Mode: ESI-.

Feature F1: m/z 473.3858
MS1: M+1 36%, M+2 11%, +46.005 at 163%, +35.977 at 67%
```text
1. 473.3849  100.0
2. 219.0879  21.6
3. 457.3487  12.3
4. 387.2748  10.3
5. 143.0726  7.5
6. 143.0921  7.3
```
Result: Best ion formula, uncertain: C27H53O6-. This ion alone may not settle the call. Observed at 10.2 min.

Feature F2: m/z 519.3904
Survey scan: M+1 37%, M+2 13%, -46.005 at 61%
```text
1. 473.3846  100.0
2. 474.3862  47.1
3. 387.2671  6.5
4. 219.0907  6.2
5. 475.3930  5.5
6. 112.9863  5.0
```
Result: Mass differences fit CH2O2 to 473.3846. The ion is C28H55O8-. This scan alone may not settle the call. Observed at 10.2 min.

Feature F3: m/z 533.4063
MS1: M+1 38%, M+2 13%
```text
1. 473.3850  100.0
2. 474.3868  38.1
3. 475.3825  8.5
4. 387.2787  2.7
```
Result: Mass differences fit C2H4O2 to 473.3850. Best ion formula, uncertain: C29H57O8-. This ion alone may not settle the call. Observed at 10.2 min.

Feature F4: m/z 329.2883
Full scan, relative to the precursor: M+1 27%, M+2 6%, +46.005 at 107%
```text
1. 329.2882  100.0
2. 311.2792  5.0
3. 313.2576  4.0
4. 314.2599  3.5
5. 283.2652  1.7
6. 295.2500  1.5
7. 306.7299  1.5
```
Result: Best ion formula, uncertain: C20H41OS-. This scan alone may not settle the call. Observed at 10.2 min.

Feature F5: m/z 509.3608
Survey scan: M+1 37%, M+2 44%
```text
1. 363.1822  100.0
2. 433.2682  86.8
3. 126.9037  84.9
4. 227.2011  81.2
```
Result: Best ion formula, uncertain: C27H54ClO6-. This ion alone may not settle the call. Some main peaks are unassigned, so the spectrum may be mixed. Observed at 10.3 min.

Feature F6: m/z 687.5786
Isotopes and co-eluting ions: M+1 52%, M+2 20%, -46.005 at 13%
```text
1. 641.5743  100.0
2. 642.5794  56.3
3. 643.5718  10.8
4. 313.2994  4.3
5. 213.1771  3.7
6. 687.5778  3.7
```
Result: Reads as inorganic or metal-containing ion. Observed at 10.3 min.

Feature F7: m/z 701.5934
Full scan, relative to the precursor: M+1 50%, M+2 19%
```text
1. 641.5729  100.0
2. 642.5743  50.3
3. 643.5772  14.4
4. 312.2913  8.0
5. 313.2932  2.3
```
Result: Mass differences fit C2H4O2 to 641.5729. Best ion formula, uncertain: C41H81O8-. This ion alone may not settle the call. Observed at 10.3 min.

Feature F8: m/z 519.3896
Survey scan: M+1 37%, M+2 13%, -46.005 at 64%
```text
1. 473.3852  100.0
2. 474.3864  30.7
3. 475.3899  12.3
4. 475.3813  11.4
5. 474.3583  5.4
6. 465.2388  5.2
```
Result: Mass differences fit CH2O2 to 473.3852. Best ion formula, uncertain: C28H55O8-. This scan alone may not settle the call. Observed at 10.3 min.

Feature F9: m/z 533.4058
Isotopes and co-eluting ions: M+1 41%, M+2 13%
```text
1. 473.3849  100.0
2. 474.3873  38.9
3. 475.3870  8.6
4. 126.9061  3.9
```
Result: Mass differences fit C2H4O2 to 473.3849. Best ion formula, uncertain: C29H57O8-. This ion alone may not settle the call. Observed at 10.3 min.

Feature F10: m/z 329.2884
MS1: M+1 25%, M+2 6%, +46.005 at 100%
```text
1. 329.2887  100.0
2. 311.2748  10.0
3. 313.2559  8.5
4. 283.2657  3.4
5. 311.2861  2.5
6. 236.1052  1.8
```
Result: Best ion formula, uncertain: C20H41OS-. This scan alone may not settle the call. Observed at 10.3 min.

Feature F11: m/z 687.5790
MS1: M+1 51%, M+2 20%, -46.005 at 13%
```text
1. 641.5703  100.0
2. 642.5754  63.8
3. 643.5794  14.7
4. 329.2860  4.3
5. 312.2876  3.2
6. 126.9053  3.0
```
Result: Reads as inorganic or metal-containing ion. Observed at 10.3 min.

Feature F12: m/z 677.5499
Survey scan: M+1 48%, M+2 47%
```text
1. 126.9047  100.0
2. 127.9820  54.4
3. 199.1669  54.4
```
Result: Reads as inorganic or metal-containing ion. This scan alone may not settle the call. Observed at 10.3 min.

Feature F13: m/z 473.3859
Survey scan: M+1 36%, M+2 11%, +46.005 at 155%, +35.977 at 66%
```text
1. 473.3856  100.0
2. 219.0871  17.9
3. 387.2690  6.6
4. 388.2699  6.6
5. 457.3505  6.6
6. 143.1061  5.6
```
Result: Best ion formula, uncertain: C27H53O6-. This scan alone may not settle the call. Observed at 10.3 min.

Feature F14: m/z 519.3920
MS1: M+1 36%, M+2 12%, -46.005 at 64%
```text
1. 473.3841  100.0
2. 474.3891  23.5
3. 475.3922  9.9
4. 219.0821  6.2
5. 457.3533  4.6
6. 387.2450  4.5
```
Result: Fragment formulas: 473.3841 C27H53O6-, 457.3533 C26H49O6-. Best ion formula, uncertain: C28H55O8-. Observed at 10.3 min.

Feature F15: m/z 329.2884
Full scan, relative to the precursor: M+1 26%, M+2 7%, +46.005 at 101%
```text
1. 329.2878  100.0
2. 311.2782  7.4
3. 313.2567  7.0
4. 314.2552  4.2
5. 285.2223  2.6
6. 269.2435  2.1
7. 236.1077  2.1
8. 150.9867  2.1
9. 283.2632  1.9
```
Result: Mass differences fit H2O to 311.2782. Best ion formula, uncertain: C20H41OS-. This scan alone may not settle the call. Observed at 10.3 min.

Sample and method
Instrument: Bruker timsTOF
Sample: run type: blank
Title: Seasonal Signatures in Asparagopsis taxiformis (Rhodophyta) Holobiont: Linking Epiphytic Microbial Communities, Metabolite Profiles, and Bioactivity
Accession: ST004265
